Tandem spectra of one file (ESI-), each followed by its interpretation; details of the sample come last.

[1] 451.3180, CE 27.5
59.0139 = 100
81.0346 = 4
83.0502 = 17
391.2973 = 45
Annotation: Precursor loses C2H4O2 to 391.2973. Formula candidates: C23H48O6P- (96% of fragment height); C25H43N2O5- (81% of fragment height). Top candidate: [M-H]- of C23H49O6P. If C23H48O6P-: assigned ions: 391.2973 C21H44O4P-, 83.0502 C5H7O-, 81.0346 C5H5O-, 59.0139 C2H3O2-. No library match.

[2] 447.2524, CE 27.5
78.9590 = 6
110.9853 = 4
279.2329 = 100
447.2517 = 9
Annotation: Tentatively CCCCCC=CCC=CCCCCCCCC(=O)OCC(O)COP(=O)(O)OC or a related isomer (C22H41O7P, [M-H]-). Class: Glycerophospholipids.
Peak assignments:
78.9590: O3P-
110.9853: CH4O4P-
279.2329: C18H31O2- loss of C4H9O5P
447.2517: precursor
Candidates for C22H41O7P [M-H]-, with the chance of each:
CCCCCC=CCC=CCCCCCCCC(=O)OCC(O)COP(=O)(O)OC (0.56)
CCCCCC=CCC=CCCCCCCCC(=O)OC(CO)COP(=O)(O)OC (in silico) (0.06)
not listed (0.38)

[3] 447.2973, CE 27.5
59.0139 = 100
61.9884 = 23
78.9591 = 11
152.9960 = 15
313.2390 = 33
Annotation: Small ions: 59.0139 C2H3O2-. Formula candidates: C24H39N4O4- (74% of fragment height). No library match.

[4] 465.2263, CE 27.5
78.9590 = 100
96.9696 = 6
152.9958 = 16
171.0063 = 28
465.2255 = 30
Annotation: A weak lead: LPA 18:2;O2, C21H39O9P, [M-H]-.
Peak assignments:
78.9590: O3P-
96.9696: H2O4P-
152.9958: C3H6O5P-
171.0063: C3H8O6P-
465.2255: precursor

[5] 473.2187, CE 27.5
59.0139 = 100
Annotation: Small ions: 59.0139 C2H3O2-. Formula candidates: C27H29N4O4- (100% of fragment height). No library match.

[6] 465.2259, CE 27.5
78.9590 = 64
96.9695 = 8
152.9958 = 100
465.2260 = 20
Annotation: Likely the lipid LPA 18:2;O2 (C21H39O9P, [M-H]-).
Peak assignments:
78.9590: O3P-
96.9695: H2O4P-
152.9958: C3H6O5P-
465.2260: precursor

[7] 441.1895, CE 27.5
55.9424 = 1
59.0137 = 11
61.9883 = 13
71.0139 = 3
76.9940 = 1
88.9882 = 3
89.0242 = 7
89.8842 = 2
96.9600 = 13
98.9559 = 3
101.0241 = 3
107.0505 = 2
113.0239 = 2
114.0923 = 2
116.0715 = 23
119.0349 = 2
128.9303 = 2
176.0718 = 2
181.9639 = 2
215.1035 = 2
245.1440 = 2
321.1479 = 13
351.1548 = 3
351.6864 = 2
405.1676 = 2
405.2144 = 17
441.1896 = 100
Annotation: Small ions: 119.0349 C4H7O4-, 116.0715 C5H10NO2-, 114.0923 C6H12NO-, 113.0239 C5H5O3-, 107.0505 C7H7O-, 101.0241 C4H5O3-, 89.0242 C3H5O3-, 71.0139 C3H3O2-, 59.0137 C2H3O2-. Possible markers: 89.0242 (lactate). No confident formula. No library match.

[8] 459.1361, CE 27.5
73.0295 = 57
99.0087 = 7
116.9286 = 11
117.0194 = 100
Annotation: Ion formula probably C16H27O15-.
Peak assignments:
73.0295: C3H5O2-
99.0087: C4H3O3-
117.0194: C4H5O4-

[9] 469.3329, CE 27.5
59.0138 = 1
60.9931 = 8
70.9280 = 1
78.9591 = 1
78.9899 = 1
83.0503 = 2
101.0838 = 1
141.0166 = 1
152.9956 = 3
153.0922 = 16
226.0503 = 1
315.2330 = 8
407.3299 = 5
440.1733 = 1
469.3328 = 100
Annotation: Ion formula probably C30H45O4-.
Peak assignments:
59.0138: C2H3O2-
60.9931: CHO3-
83.0503: C5H7O-
153.0922: C9H13O2-
315.2330: C21H31O2- loss of C9H14O2
407.3299: C29H43O- loss of CH2O3
469.3328: precursor

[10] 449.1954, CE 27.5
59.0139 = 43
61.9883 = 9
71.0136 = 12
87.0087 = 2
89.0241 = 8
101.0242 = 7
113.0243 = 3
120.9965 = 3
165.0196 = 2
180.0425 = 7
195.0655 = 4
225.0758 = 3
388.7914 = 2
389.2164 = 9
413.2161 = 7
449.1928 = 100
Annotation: Formula candidates: C19H33N2O8S- (90% of fragment height). If C19H33N2O8S-: fragments: 389.2164 C19H33O8-, 225.0758 C11H13O5-, 195.0655 C10H11O4-, 165.0196 C8H5O4-, 120.9965 C3H5O3S-, 113.0243 C5H5O3-, 101.0242 C4H5O3-, 89.0241 C3H5O3-, 87.0087 C3H3O3-, 71.0136 C3H3O2-, 59.0139 C2H3O2-. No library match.

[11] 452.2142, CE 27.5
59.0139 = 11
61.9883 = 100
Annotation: Small ions: 59.0139 C2H3O2-. Formula candidates: C19H34NO11- (81% of fragment height). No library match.

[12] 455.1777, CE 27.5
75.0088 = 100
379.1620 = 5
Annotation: Ion formula probably C18H31O13-.
Peak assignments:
75.0088: C2H3O3-
Candidates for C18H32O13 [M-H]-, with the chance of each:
CC(OC1OC(C)C(O)C(O)C1O)C(C)OC1OC(CO)C(O)C(OCC(=O)O)C1O (0.42)
not listed (0.58)

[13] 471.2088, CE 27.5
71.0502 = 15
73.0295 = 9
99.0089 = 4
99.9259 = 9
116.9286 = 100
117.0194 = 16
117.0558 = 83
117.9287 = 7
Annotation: Small ions: 117.0558 C5H9O3-, 117.0194 C4H5O4-, 73.0295 C3H5O2-, 71.0502 C4H7O-. No confident formula. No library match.

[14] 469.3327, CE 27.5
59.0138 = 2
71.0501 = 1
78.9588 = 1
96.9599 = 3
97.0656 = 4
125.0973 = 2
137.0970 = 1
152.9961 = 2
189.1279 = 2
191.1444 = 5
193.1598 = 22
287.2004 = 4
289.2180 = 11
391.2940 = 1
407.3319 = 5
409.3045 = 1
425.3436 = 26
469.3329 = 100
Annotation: Composition C30H45O4-; not identified further.

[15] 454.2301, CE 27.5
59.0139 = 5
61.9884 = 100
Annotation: No confident formula. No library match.

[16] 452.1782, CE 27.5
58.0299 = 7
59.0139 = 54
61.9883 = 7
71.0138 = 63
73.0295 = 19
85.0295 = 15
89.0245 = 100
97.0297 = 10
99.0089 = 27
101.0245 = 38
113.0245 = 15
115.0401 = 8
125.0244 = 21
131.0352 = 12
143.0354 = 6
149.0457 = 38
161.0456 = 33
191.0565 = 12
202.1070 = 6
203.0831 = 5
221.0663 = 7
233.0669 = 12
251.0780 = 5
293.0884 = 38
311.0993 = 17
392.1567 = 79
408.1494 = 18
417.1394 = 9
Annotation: [M+CH3COO]- of C16H27NO10; probably CC(C)C(C#N)OC1OC(COC2OCC(O)(CO)C2O)C(O)C(O)C1O or a near isomer. Class: Organooxygen compounds.
Peak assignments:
58.0299: C2H4NO-
59.0139: C2H3O2-
71.0138: C3H3O2-
73.0295: C3H5O2-
85.0295: C4H5O2-
89.0245: C3H5O3-
97.0297: C5H5O2-
99.0089: C4H3O3-
101.0245: C4H5O3-
113.0245: C5H5O3-
115.0401: C5H7O3-
125.0244: C6H5O3-
131.0352: C5H7O4-
143.0354: C6H7O4-
149.0457: C5H9O5-
161.0456: C6H9O5-
191.0565: C7H11O6-
221.0663: C8H13O7-
233.0669: C9H13O7-
293.0884: C11H17O9- loss of C7H13NO3
392.1567: C16H26NO10- loss of C2H4O2
408.1494: C16H26NO11- loss of C2H4O
417.1394: C18H25O11- loss of H2O + NH3
Candidates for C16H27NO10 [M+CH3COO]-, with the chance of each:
CC(C)C(C#N)OC1OC(COC2OCC(O)(CO)C2O)C(O)C(O)C1O (0.15)
CCC(C)(C#N)OC1OC(COC2OCC(O)(CO)C2O)C(O)C(O)C1O (0.03)
not listed (0.82)

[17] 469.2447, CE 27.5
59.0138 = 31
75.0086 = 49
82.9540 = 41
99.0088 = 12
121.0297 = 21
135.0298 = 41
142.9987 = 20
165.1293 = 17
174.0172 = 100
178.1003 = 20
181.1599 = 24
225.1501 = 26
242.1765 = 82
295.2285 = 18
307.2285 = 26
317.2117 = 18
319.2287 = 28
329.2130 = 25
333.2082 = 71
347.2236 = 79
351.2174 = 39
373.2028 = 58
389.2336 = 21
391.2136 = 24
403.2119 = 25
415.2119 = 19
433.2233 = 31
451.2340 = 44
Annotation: Likely formula C24H38O9 ([M-H]-, ion C24H37O9-).
Peak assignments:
59.0138: C2H3O2-
75.0086: C2H3O3-
99.0088: C4H3O3-
121.0297: C7H5O2-
135.0298: C4H7O5-
142.9987: C5H3O5-
174.0172: C6H6O6-•
178.1003: C11H14O2-•
181.1599: C12H21O-
225.1501: C13H21O3-
295.2285: C18H31O3- loss of C6H6O6
307.2285: C19H31O3- loss of C5H6O6
317.2117: C20H29O3- loss of C4H8O6
351.2174: C20H31O5- loss of C4H6O4
373.2028: C22H29O5- loss of C2H8O4
389.2336: C23H33O5- loss of CH4O4
403.2119: C23H31O6- loss of CH6O3
415.2119: C24H31O6- loss of 3 H2O
433.2233: C24H33O7- loss of 2 H2O
451.2340: C24H35O8- loss of H2O

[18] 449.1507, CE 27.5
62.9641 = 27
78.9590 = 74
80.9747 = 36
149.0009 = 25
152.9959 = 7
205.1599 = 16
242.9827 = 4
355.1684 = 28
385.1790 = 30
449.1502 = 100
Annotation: Likely formula C19H32O8P2 ([M-H]-, ion C19H31O8P2-).
Peak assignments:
78.9590: O3P-
80.9747: H2O3P-
149.0009: C4H6O4P-
152.9959: C3H6O5P-
205.1599: C14H21O-
242.9827: C5H9O7P2-
355.1684: C18H28O5P- loss of CH3O3P
449.1502: precursor

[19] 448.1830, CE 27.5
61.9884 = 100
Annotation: Formula candidates: C19H30NO11- (85% of fragment height). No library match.

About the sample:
Study organism: Manihot esculenta
Instrument: Q Exactive
Title: Reference metabolome of Manihot esculenta, several tissues, redundant spectra removed
